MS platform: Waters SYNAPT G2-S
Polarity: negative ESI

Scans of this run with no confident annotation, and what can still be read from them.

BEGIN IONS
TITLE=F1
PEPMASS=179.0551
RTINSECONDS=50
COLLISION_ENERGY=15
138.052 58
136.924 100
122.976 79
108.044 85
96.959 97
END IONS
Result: The ion is C6H11O6-. A better scan would help confirm this. Much of the strong signal is not assigned to this ion.

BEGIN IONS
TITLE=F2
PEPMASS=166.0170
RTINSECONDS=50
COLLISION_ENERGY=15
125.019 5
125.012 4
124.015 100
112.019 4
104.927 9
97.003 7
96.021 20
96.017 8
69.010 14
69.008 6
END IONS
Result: Tentative composition C4H8NO4S-. A better scan would help confirm this. Much of the strong signal is not assigned to this ion.

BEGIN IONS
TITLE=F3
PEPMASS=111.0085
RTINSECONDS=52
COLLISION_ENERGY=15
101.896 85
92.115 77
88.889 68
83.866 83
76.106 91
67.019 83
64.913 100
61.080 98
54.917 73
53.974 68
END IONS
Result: Tentative composition C5H3O3-. Much of the strong signal is not assigned to this ion.

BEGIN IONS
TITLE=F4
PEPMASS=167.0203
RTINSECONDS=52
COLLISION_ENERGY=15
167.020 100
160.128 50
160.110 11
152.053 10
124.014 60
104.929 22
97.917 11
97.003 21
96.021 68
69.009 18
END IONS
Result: Tentatively Uric acid, O=c1[nH]c(=O)c2[nH]c(O)nc2[nH]1 or a related isomer (C5H4N4O3, [M-H]-).

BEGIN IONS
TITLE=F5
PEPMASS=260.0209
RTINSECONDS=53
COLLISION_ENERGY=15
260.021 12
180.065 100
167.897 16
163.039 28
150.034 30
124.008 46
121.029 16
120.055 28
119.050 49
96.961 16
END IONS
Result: The ion is C9H10NO6S-. Likely class: Carboxylic acids and derivatives. A better scan would help confirm this. Estimated probability 0.96.
Peak assignments: 260.021: precursor; 163.039: C9H7O3-; 124.008: C2H6NO3S-; 121.029: C7H5O2-; 119.050: C8H7O-; 96.961: HO4S-

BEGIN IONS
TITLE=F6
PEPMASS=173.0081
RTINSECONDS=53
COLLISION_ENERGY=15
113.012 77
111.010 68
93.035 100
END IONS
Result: Tentative composition C6H5O6-.

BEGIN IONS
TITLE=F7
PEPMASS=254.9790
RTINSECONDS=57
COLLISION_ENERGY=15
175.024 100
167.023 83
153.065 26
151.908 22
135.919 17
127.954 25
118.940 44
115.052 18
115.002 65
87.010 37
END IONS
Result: Tentative composition C6H7O9S-. A better scan would help confirm this.

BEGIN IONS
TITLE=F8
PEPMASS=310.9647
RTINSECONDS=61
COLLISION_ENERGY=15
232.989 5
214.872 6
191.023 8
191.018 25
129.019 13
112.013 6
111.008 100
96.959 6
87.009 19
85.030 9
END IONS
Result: Formula candidates: C7H9N2O6P2S- (score 0.09, explains 64%). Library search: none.

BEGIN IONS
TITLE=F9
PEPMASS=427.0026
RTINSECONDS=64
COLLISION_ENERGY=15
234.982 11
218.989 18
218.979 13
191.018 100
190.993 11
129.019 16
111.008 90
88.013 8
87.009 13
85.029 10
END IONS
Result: Formula: undetermined. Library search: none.

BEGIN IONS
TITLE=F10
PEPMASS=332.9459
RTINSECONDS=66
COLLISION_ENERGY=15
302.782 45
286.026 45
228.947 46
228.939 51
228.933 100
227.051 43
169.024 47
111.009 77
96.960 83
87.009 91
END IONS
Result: Formula: undetermined. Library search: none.

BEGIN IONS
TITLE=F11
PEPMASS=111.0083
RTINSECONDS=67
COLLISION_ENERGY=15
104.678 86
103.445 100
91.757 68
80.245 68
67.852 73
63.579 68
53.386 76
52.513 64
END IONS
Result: Tentative composition C5H3O3-. A better scan would help confirm this. Much of the strong signal is not assigned to this ion.

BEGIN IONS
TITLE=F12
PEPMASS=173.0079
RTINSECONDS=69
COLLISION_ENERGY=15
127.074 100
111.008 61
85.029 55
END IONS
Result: Ion C6H5O6-, likely [M-H]- of C6H6O6; structure open. A better scan would help confirm this. Estimated probability 0.83.
Peak assignments: 111.008: C5H3O3-; 85.029: C4H5O2-
Chance of each structure for C6H6O6 [M-H]-: 3,4-dihydroxyhexa-2,4-dienedioic acid, O=C(O)C=C(O)C(O)=CC(=O)O 12%; Aconitic acid, O=C(O)C=C(CC(=O)O)C(=O)O 4%; 3,3-dihydroxy-3a,6a-dihydro-2H-furo[3,2-b]furan-5,6-dione, O=C1OC2C(OCC2(O)O)C1=O 3%; other 81%

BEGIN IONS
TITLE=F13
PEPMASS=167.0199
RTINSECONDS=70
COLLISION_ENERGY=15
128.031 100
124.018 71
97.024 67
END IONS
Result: The ion is C5H3N4O3-. A better scan would help confirm this. Much of the strong signal is not assigned to this ion.

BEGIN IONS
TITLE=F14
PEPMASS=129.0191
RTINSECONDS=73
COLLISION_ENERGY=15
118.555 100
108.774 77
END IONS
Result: The ion is C5H5O4-. A better scan would help confirm this. Much of the strong signal is not assigned to this ion.

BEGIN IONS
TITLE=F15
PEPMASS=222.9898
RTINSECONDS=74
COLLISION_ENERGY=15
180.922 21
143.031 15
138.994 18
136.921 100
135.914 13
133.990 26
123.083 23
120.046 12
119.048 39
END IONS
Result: Tentative composition C6H7O7S-. Another ion of the same compound would help confirm this. Much of the strong signal is not assigned to this ion.

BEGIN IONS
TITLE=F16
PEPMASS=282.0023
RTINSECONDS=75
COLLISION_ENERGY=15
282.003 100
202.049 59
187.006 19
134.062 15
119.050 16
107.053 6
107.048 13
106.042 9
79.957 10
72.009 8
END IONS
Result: Formula: undetermined. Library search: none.

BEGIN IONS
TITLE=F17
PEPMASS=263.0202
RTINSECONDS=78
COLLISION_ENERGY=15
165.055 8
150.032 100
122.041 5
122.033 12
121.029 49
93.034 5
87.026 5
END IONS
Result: Tentative composition C9H11O7S-. Estimated probability 0.65.
Peak assignments: 165.055: C9H9O3-; 121.029: C7H5O2-; 93.034: C6H5O-; 87.026: C4H7S-
Chance of each structure for C9H12O7S [M-H]-: COc1cc(C(O)CO)ccc1OS(=O)(=O)O 46%; other 54%

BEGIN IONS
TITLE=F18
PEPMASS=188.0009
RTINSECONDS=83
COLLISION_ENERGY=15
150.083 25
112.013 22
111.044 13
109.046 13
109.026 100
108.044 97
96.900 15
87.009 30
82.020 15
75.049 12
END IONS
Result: The ion is C6H6NO4S-. A better scan would help confirm this. Much of the strong signal is not assigned to this ion.

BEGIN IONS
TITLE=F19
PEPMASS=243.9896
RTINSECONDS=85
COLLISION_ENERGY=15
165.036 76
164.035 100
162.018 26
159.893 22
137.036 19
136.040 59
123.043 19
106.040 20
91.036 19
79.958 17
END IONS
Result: Tentative composition C8H6NO6S-. A better scan would help confirm this.

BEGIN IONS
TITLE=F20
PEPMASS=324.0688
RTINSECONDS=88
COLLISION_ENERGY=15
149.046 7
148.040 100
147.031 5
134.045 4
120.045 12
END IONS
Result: Ion C14H14NO8-, likely [M-H]- of C14H15NO8; structure open. Estimated probability 0.72.
Peak assignments: 148.040: C8H6NO2-; 147.031: C5H7O5-; 134.045: C4H8NO4-; 120.045: C7H6NO-

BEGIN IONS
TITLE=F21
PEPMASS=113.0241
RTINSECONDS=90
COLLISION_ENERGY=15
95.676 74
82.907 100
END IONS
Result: Tentative composition C5H5O3-. Possibly formed in the source. Much of the strong signal is not assigned to this ion.

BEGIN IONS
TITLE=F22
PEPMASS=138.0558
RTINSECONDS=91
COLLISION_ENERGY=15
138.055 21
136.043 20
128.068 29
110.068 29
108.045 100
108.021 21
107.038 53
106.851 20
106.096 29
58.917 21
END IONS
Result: Ion C7H8NO2-, likely [M-H]- of C7H9NO2; structure open. Estimated probability 0.86.
Peak assignments: 138.055: precursor; 108.045: C6H6NO-
Chance of each structure for C7H9NO2 [M-H]-: 2-(Hydroxymethyl)-6-methylpyridin-3-ol, Cc1ccc(O)c(CO)n1 12%; other 88%

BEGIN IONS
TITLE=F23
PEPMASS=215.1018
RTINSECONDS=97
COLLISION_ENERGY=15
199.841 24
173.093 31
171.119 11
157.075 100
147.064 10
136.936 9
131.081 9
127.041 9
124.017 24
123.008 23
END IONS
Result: [M-H]- of C9H16N2O4; probably 2,5-Bis(acetylamino)pentanoic acid, CC(=O)NCCCC(NC(C)=O)C(=O)O or a near isomer. Likely class: Carboxylic acids and derivatives. A better scan would help confirm this. Estimated probability 0.88.
Peak assignments: 173.093: C7H13N2O3-; 127.041: C6H7O3-
Chance of each structure for C9H16N2O4 [M-H]-: 2,5-Bis(acetylamino)pentanoic acid, CC(=O)NCCCC(NC(C)=O)C(=O)O 36%; N-acetyltheanine, CCNC(=O)CCC(NC(C)=O)C(=O)O 3%; other 61%

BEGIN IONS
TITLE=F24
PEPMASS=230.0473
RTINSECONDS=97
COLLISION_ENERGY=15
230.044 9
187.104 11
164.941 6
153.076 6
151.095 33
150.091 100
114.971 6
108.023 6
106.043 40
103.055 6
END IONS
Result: Ion C9H12NO4S-, likely [M-H]- of C9H13NO4S; structure open. Likely class: Organic sulfuric acids and derivatives. Estimated probability 0.84.
Peak assignments: 150.091: C9H12NO-; 103.055: C8H7-
Chance of each structure for C9H13NO4S [M-H]-: CN(C)Cc1cccc(OS(=O)(=O)O)c1 (in silico) 13%; other 87%

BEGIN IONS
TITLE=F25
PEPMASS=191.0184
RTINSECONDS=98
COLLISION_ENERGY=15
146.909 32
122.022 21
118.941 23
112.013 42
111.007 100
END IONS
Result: The ion is C6H7O7-. A better scan would help confirm this. Much of the strong signal is not assigned to this ion.

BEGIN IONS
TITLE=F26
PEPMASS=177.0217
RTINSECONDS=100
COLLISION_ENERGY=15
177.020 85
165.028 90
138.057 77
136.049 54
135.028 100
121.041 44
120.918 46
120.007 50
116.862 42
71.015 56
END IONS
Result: Tentative composition C6H7O6-. What was isolated is the M+2 isotope of that ion.

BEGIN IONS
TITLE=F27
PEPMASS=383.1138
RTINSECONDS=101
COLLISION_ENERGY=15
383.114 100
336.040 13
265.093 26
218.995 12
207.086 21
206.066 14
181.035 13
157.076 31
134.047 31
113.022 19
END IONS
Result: Tentative composition C21H19O7-. A better scan would help confirm this. Much of the strong signal is not assigned to this ion.

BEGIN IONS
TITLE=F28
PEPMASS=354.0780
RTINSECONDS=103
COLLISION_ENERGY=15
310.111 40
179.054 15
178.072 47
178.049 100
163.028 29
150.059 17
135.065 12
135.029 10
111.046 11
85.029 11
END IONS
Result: Formula: undetermined. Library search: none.

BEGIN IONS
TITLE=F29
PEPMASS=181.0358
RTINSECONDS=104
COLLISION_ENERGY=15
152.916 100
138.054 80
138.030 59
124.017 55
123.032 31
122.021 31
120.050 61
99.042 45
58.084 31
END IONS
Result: The ion is C6H5N4O3-. A better scan would help confirm this. Much of the strong signal is not assigned to this ion.

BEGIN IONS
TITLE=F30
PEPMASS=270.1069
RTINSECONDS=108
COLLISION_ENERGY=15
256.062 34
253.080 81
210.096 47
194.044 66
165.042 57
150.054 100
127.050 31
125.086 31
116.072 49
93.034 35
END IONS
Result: Mass differences fit NH3 to 253.080. Formula: undetermined. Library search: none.

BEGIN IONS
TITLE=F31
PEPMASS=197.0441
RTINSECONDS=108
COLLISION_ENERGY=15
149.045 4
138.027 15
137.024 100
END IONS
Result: The ion is C9H9O5-. A better scan would help confirm this. Estimated probability 0.97.
Peak assignments: 137.024: C7H5O3-

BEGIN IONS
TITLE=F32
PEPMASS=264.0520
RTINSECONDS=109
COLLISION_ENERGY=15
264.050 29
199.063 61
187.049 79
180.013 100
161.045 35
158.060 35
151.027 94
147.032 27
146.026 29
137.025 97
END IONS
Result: Tentative composition C12H10NO6-. A better scan would help confirm this.

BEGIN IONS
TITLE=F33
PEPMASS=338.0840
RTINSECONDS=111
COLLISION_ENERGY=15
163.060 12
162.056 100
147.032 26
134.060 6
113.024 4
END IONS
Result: Ion C15H16NO8-, likely [M-H]- of C15H17NO8; structure open. Estimated probability 0.79.
Peak assignments: 162.056: C9H8NO2-; 134.060: C8H8NO-; 113.024: C5H5O3-
Chance of each structure for C15H17NO8 [M-H]-: CC1C(=O)Nc2ccc(OC3OC(C(=O)O)C(O)C(O)C3O)cc21 (in silico) 14%; other 86%

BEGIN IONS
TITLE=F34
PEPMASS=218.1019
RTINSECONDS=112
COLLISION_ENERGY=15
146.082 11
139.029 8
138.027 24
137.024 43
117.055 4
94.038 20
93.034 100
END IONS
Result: [M-H]- of C9H17NO5; best candidate, uncertain: pantothenic acid, CC(C)(CO)C(O)C(=O)NCCC(=O)O. A better scan would help confirm this. Estimated probability 0.64.
Peak assignments: 146.082: C6H12NO3-; 137.024: C7H5O3-; 117.055: C5H9O3-; 93.034: C6H5O-
Chance of each structure for C9H17NO5 [M-H]-: pantothenic acid, CC(C)(CO)C(O)C(=O)NCCC(=O)O 64%; CC(C)(CO)C(O)C(=O)OCCC(N)=O 4%; other 32%
